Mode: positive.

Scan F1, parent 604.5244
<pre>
87.045 [15] "C4H7O2+"
121.066 [9] "C8H9O+"
149.021 [6]
163.075 [10] "C10H11O2+"
177.127 [69] "C12H17O+"
183.138 [16] "C11H19O2+"
207.101 [59] "C12H15O3+"
219.136 [14] "C14H19O2+"
263.163 [100] "C16H23O3+"
291.269 [9] "C20H35O+"
308.293 [34] "C20H38NO+"
320.257 [10] "C20H34NO2+"
475.231 [35]
531.298 [15]
</pre>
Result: Ion formula probably C38H70NO4+. Estimated probability 0.58. It comes off at 7.7 min.

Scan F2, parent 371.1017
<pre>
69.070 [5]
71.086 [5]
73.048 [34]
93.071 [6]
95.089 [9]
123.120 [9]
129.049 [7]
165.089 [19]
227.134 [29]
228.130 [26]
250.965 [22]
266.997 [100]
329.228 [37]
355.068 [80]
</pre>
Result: Fragments with one fitting formula: 93.071 C7H9+, 71.086 C5H11+, 69.070 C5H9+. No confident formula. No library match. It comes off at 7.8 min.

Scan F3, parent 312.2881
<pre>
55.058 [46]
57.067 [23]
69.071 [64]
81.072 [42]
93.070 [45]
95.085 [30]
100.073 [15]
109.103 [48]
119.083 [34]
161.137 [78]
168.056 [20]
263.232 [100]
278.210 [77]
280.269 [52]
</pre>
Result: Fragments with one fitting formula: 109.103 C8H13+, 93.070 C7H9+, 81.072 C6H9+, 69.071 C5H9+. No confident formula. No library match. It comes off at 7.9 min.

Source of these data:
Source given for the study: unidentified soil organisms
MS platform: TripleTOF 5600
This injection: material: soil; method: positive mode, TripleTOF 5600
Dataset: Nitrogen deposition soil samples
Accession: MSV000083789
